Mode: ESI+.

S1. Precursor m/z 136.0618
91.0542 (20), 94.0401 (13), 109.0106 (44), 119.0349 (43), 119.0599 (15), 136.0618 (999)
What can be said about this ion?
Ion formula C5H6N5+; adduct and structure open. The spectrum may be mixed. RT = 14.5 min Energy setting: 40.

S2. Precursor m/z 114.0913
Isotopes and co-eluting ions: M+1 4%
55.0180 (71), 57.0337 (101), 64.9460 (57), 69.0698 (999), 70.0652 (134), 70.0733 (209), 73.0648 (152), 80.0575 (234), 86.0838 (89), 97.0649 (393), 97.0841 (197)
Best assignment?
C6H12NO+; most likely C6H11NO as [M+H]+. No structure assigned. Estimated probability 0.86. RT = 14.5 min Energy setting: 40.
Fragment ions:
97.0649: C6H9O+
73.0648: C4H9O+
70.0652: C4H8N+
69.0698: C5H9+
57.0337: C3H5O+
55.0180: C3H3O+

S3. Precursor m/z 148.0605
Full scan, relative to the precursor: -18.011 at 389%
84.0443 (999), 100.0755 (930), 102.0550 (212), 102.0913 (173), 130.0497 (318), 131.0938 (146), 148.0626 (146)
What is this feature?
Likely glutamic acid, NC(CCC(=O)O)C(=O)O or a close isomer (C5H9NO4, [M+H]+). Class: Carboxylic acids and derivatives. Estimated probability 0.72. RT = 14.5 min Energy setting: 40.
Fragment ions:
130.0497: C5H8NO3+
102.0550: C4H8NO2+
84.0443: C4H6NO+
Ranked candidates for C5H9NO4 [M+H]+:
glutamic acid, NC(CCC(=O)O)C(=O)O 44%
none of these 56%

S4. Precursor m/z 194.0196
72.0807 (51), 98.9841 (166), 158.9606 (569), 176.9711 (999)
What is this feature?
Reads as inorganic or metal-containing ion. Estimated probability 0.80. The spectrum may be mixed. RT = 14.5 min Energy setting: 40.

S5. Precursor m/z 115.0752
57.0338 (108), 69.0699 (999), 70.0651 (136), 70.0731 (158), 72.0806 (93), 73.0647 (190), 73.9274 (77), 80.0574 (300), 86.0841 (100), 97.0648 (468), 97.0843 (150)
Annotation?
Precursor loses H2O to 97.0648, CH2O2 to 69.0699. By mass alone: 97.0648 C6H9O+, 73.0647 C4H9O+, 70.0651 C4H8N+, 69.0699 C5H9+, 57.0338 C3H5O+. No formula scored well. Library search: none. The spectrum may be mixed. RT = 14.5 min Energy setting: 40.

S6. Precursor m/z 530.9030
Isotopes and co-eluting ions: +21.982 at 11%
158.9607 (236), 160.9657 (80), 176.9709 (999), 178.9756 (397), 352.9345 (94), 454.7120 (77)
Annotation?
Reads as inorganic or metal-containing ion. Estimated probability 0.80. RT = 14.6 min Energy setting: 40.

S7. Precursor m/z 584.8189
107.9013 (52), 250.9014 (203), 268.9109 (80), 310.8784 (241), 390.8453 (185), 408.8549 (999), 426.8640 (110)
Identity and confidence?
Reads as inorganic or metal-containing ion. Estimated probability 0.80. RT = 14.6 min Energy setting: 40.

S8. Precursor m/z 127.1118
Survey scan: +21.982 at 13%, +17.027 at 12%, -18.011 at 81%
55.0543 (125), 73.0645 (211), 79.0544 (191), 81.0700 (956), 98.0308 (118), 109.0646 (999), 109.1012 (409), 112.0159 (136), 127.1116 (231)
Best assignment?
C8H15O+; most likely C8H14O as [M+H]+. No structure assigned. Estimated probability 0.90. RT = 14.6 min Energy setting: 40.
Fragment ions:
127.1116: C8H15O+ (precursor)
109.1012: C8H13+
81.0700: C6H9+
79.0544: C6H7+
73.0645: C4H9O+
55.0543: C4H7+

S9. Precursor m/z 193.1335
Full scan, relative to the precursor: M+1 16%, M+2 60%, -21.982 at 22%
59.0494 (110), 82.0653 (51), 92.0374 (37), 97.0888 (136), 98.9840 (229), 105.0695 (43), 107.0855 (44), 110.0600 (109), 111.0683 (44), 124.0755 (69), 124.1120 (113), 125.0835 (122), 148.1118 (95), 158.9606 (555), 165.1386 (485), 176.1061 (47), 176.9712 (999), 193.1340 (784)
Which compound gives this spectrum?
Precursor loses CO to 165.1386. By mass alone: 165.1386 C10H17N2+, 148.1118 C10H14N+, 124.1120 C8H14N+, 124.0755 C7H10NO+, 110.0600 C6H8NO+, 82.0653 C5H8N+, 59.0494 C3H7O+. No formula scored well. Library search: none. RT = 14.6 min Energy setting: 40.

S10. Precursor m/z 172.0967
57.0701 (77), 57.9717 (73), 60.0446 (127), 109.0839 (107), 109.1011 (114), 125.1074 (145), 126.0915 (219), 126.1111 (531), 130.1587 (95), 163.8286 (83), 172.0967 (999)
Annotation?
Ion formula C8H14NO3+; adduct and structure open. The spectrum may be mixed. RT = 14.6 min Energy setting: 40.

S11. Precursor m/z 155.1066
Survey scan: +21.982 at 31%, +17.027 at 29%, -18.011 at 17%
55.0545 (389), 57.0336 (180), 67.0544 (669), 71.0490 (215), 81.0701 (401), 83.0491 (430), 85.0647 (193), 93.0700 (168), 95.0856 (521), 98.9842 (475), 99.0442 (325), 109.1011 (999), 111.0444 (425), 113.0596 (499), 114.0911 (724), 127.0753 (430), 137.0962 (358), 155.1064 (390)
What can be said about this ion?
C9H15O2+; most likely C9H14O2 as [M+H]+. No structure assigned. Estimated probability 0.86. RT = 14.6 min Energy setting: 40.
Fragment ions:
155.1064: C9H15O2+ (precursor)
137.0962: C9H13O+
127.0753: C7H11O2+
113.0596: C6H9O2+
111.0444: C6H7O2+
109.1011: C8H13+
99.0442: C5H7O2+
95.0856: C7H11+
93.0700: C7H9+
85.0647: C5H9O+
83.0491: C5H7O+
81.0701: C6H9+
71.0490: C4H7O+
67.0544: C5H7+
57.0336: C3H5O+
55.0545: C4H7+

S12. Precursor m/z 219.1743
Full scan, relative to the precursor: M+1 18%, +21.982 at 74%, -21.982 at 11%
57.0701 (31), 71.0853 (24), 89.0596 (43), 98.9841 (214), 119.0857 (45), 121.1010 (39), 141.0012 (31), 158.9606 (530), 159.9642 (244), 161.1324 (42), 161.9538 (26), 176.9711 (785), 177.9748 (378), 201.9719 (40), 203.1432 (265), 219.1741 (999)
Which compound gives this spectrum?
Best ion formula, uncertain: C15H23O+. Some main peaks are unassigned, so the spectrum may be mixed. RT = 14.7 min Energy setting: 40.

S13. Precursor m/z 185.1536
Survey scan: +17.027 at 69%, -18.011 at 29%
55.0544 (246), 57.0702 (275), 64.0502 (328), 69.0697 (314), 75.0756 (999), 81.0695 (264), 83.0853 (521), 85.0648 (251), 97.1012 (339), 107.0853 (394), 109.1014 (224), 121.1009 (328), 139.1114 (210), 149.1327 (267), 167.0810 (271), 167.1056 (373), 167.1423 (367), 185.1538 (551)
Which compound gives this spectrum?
Ion formula C11H21O2+; adduct and structure open. Class: Fatty Acyls. Estimated probability 1.00. RT = 14.7 min Energy setting: 40.
Fragment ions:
185.1538: C11H21O2+ (precursor)
167.1423: C11H19O+
149.1327: C11H17+
139.1114: C9H15O+
121.1009: C9H13+
109.1014: C8H13+
107.0853: C8H11+
97.1012: C7H13+
85.0648: C5H9O+
83.0853: C6H11+
81.0695: C6H9+
69.0697: C5H9+
57.0702: C4H9+
55.0544: C4H7+

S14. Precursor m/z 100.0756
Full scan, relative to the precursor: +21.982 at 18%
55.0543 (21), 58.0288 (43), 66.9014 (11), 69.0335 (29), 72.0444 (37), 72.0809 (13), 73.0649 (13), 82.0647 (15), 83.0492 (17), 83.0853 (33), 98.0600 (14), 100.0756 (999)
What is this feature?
C5H10NO+; most likely C5H9NO as [M+H]+. No structure assigned. Estimated probability 0.85. RT = 14.7 min Energy setting: 40.
Fragment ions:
100.0756: C5H10NO+ (precursor)
83.0492: C5H7O+
82.0647: C5H8N+
73.0649: C4H9O+
72.0809: C4H10N+
72.0444: C3H6NO+
69.0335: C4H5O+
58.0288: C2H4NO+
55.0543: C4H7+
Ranked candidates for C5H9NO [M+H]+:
Butyl isocyanate, CCCCN=C=O 8%
4-ethylazetidin-2-one, CCC1CC(=O)N1 7%
none of these 85%

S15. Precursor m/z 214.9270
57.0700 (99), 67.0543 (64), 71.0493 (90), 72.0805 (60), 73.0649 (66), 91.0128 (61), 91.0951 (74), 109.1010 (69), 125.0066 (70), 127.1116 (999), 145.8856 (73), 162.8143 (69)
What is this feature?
Best ion formula, uncertain: CH6KO6P2+. This ion alone may not settle the call. The spectrum may be mixed. RT = 14.7 min Energy setting: 40.

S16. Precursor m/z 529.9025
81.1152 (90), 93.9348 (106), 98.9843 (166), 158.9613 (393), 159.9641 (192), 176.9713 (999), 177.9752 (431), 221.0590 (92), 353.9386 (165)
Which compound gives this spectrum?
Reads as inorganic or metal-containing ion. Estimated probability 0.80. RT = 14.7 min Energy setting: 40.

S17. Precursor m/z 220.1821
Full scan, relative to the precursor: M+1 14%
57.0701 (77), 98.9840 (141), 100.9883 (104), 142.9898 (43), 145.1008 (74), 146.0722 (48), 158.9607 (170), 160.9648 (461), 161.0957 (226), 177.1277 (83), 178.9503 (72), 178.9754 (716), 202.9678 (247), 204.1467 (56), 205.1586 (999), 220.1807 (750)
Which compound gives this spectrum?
By mass alone: 145.1008 C11H13+, 57.0701 C4H9+. No formula scored well. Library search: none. RT = 14.7 min Energy setting: 40.

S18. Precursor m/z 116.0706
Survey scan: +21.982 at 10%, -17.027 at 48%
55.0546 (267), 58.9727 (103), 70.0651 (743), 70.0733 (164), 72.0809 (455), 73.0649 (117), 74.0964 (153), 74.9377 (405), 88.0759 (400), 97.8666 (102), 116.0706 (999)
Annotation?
C5H10NO2+; most likely C5H9NO2 as [M+H]+. No structure assigned. Estimated probability 0.74. RT = 14.8 min Energy setting: 40.
Fragment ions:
116.0706: C5H10NO2+ (precursor)
88.0759: C4H10NO+
73.0649: C4H9O+
72.0809: C4H10N+
70.0651: C4H8N+
55.0546: C4H7+
Ranked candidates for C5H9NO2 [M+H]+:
Proline, O=C(O)C1CCCN1 35%
none of these 65%

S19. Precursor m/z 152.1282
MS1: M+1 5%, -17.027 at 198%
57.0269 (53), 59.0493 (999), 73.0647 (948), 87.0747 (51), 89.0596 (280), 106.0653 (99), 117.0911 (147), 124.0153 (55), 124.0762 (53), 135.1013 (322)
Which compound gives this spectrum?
[M+NH4]+ of C6H14O3; best candidate, uncertain: 2-(2-Ethoxyethoxy)ethanol, CCOCCOCCO. Class: Organooxygen compounds. Estimated probability 0.67. RT = 14.8 min Energy setting: 40.
Fragment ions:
135.1013: C6H15O3+
117.0911: C6H13O2+
89.0596: C4H9O2+
73.0647: C4H9O+
59.0493: C3H7O+
Ranked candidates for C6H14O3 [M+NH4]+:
2-(2-Ethoxyethoxy)ethanol, CCOCCOCCO 67%
none of these 33%

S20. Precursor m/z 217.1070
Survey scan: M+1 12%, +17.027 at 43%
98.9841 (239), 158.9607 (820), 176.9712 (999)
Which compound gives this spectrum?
Reads as inorganic or metal-containing ion. Estimated probability 0.80. RT = 14.8 min Energy setting: 40.

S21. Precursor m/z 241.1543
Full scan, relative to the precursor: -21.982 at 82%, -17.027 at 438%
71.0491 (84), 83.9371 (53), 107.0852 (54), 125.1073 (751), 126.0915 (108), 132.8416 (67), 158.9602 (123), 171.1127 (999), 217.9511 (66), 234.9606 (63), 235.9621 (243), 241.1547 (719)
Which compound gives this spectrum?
Best ion formula, uncertain: C12H21N2O3+. Estimated probability 0.64. RT = 14.8 min Energy setting: 40.
Fragment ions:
241.1547: C12H21N2O3+ (precursor)
171.1127: C8H15N2O2+
126.0915: C7H12NO+
125.1073: C7H13N2+
107.0852: C8H11+
71.0491: C4H7O+

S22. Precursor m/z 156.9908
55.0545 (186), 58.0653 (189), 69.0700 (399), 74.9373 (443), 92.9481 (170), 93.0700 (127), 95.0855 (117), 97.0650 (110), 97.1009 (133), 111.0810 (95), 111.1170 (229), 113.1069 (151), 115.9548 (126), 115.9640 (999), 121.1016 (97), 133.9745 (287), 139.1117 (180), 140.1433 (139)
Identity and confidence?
Best ion formula, uncertain: C5H2KN4+. This ion alone may not settle the call. Some main peaks are unassigned, so the spectrum may be mixed. The spectrum may be mixed. RT = 14.8 min Energy setting: 40.

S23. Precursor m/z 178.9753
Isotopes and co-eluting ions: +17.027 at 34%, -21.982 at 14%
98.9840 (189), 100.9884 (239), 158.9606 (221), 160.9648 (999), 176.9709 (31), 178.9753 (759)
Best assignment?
Reads as inorganic or metal-containing ion. Estimated probability 0.80. RT = 14.8 min Energy setting: 40.

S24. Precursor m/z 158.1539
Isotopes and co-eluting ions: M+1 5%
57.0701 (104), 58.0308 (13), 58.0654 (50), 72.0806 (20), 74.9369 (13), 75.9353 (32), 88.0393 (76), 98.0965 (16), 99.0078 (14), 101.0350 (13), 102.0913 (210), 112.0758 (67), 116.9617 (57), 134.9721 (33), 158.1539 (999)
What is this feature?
C9H20NO+; most likely C9H19NO as [M+H]+. No structure assigned. Estimated probability 0.78. RT = 14.9 min Energy setting: 40.
Fragment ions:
158.1539: C9H20NO+ (precursor)
102.0913: C5H12NO+
98.0965: C6H12N+
72.0806: C4H10N+
58.0654: C3H8N+
57.0701: C4H9+
Ranked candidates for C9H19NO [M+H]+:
N,N-dibutylformamide, CCCCN(C=O)CCCC 11%
none of these 89%

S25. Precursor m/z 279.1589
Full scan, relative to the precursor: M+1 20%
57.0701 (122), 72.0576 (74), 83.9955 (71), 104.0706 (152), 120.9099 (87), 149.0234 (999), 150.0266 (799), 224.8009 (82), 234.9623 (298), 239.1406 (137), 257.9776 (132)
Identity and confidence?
[M+H]+ of C16H22O4; a weak lead is Dibutyl phthalate, CCCCOC(=O)c1ccccc1C(=O)OCCCC or something close to it. Some main peaks are unassigned, so the spectrum may be mixed. RT = 14.9 min Energy setting: 40.

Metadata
Mass spectrometer: Thermo Q Exactive HF-X Orbitrap
Run type: pooled QC
Method: data-dependent MS/MS, positive mode
Run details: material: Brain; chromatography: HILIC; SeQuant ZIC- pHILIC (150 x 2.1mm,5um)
Study: Balancing brain metabolic states during sickness and recovery sleep
Accession: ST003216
